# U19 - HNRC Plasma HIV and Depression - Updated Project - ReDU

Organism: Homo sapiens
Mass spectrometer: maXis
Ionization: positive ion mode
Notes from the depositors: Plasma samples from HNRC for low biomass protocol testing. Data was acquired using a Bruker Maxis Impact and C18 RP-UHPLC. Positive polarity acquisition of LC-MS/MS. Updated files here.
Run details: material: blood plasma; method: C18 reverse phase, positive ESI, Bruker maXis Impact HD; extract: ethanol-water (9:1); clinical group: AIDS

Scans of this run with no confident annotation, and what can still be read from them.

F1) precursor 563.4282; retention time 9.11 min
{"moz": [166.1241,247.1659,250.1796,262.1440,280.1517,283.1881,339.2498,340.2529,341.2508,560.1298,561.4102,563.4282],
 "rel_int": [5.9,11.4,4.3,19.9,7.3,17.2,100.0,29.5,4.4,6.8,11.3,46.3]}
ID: Ion formula probably C32H60NaO6+. A better scan would help confirm this.
Annotated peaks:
  m/z 247.1659 C14H24NaO2+
  m/z 339.2498 C18H36NaO4+
  m/z 563.4282 C32H60NaO6+ precursor

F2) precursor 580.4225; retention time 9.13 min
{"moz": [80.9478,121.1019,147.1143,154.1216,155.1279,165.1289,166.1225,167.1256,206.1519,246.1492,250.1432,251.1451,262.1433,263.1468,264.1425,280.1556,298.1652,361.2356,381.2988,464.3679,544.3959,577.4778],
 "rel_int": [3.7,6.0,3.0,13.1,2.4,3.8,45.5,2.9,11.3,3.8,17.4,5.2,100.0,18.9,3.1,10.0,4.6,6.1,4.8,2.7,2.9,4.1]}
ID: Ranked ion formulas (unconfirmed): C33H58NO7+ (81% of fragment height). Under C33H58NO7+: assigned ions: 381.2988 C23H41O4+, 361.2356 C22H33O4+, 298.1652 C15H24NO5+, 280.1556 C15H22NO4+, 262.1433 C15H20NO3+, 250.1432 C14H20NO3+, 166.1225 C10H16NO+, 154.1216 C9H16NO+, 121.1019 C9H13+.

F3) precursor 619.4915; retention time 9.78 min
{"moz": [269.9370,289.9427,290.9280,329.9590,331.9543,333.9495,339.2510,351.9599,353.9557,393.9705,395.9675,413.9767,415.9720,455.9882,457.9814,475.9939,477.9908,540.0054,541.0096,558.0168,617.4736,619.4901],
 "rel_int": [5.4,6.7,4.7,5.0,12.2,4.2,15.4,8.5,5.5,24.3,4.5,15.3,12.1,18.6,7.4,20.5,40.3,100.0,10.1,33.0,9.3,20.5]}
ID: Ion formula probably C36H68NaO6+. This ion alone may not settle the call. Some main peaks are unassigned, so the spectrum may be mixed.

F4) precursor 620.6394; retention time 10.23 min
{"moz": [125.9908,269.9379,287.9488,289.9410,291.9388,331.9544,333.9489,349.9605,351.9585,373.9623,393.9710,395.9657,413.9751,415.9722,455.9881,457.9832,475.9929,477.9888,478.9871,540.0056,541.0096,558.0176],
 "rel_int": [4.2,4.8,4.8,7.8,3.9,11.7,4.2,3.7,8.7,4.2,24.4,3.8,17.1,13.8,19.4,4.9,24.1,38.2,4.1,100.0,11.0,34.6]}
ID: Reads as inorganic or metal-containing ion. A better scan would help confirm this.

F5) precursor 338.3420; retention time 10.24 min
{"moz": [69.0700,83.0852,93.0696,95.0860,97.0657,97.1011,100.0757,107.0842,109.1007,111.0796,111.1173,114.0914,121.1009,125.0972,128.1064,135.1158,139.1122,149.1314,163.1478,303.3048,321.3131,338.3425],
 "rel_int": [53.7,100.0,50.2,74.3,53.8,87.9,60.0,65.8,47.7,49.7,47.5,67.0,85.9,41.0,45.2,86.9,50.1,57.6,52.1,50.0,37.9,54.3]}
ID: C22H44NO+; most likely C22H43NO as [M+H]+. No structure assigned. Class: Fatty Acyls.
Annotated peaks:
  m/z 69.0700 C5H9+
  m/z 83.0852 C6H11+
  m/z 93.0696 C7H9+
  m/z 95.0860 C7H11+
  m/z 97.0657 C6H9O+
  m/z 97.1011 C7H13+
  m/z 100.0757 C5H10NO+
  m/z 107.0842 C8H11+
  m/z 109.1007 C8H13+
  m/z 111.0796 C7H11O+
  m/z 111.1173 C8H15+
  m/z 114.0914 C6H12NO+
  m/z 121.1009 C9H13+
  m/z 128.1064 C7H14NO+
  m/z 135.1158 C10H15+
  m/z 139.1122 C9H15O+ loss of C13H29N
  m/z 149.1314 C11H17+ loss of C11H27NO
  m/z 163.1478 C12H19+ loss of C10H25NO
  m/z 303.3048 C22H39+ loss of H2O + NH3
  m/z 321.3131 C22H41O+ loss of NH3
  m/z 338.3425 C22H44NO+ precursor

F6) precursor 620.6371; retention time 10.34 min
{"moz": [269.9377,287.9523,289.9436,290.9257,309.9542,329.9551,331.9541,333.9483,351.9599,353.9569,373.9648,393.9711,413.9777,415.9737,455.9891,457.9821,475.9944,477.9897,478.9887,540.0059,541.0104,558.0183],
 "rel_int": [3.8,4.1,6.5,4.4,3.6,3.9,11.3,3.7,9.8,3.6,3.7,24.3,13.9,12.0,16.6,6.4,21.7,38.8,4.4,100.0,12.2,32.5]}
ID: Reads as inorganic or metal-containing ion. A better scan would help confirm this.

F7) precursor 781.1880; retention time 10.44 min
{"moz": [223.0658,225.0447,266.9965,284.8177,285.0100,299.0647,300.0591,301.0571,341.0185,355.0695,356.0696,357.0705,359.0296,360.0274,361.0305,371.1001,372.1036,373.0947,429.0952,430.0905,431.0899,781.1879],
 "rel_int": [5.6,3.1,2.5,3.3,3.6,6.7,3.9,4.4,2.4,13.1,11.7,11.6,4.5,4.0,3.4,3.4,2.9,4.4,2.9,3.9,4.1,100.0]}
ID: Reads as siloxane background ion. A better scan would help confirm this.

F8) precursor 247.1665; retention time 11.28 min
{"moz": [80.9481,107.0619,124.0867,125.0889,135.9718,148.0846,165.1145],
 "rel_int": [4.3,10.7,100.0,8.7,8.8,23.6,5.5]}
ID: Ion formula probably C12H19N6+. This spectrum alone may not be enough to confirm it.
Annotated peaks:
  m/z 124.0867 C6H10N3+ loss of C6H9N3

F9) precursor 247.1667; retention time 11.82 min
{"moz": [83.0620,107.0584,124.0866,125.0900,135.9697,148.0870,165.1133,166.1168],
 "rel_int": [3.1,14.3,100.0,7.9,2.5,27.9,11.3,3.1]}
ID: Ion formula probably C12H19N6+.
Annotated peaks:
  m/z 124.0866 C6H10N3+ loss of C6H9N3
  m/z 148.0870 C8H10N3+ loss of C4H9N3
  m/z 165.1133 C8H13N4+ loss of C4H6N2

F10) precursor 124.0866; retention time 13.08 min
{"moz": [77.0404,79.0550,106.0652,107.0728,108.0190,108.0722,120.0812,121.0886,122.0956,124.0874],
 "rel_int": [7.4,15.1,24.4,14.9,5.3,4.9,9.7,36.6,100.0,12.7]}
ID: The ion is C6H10N3+. May be an in-source fragment. Some main peaks are unassigned, so the spectrum may be mixed.

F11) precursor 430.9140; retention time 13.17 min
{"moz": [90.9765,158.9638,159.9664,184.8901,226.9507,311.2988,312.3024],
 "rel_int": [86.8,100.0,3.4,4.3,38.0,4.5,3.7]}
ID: Probably not a sample metabolite as such: salt cluster ion, C6H6O12Na7+.

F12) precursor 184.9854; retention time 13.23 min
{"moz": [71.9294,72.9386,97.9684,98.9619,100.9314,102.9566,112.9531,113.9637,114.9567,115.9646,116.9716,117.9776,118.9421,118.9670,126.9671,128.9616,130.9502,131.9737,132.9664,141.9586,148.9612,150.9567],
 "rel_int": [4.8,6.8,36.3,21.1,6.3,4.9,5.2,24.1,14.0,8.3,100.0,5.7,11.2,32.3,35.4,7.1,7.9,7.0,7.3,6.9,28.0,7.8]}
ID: Reads as inorganic or metal-containing ion.

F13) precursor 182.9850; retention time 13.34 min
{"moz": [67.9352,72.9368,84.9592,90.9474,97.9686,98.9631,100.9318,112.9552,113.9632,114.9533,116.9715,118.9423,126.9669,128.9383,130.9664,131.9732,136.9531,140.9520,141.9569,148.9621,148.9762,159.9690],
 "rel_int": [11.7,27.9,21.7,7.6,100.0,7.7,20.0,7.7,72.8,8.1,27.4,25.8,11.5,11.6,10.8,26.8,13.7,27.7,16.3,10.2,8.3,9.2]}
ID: Reads as inorganic or metal-containing ion.
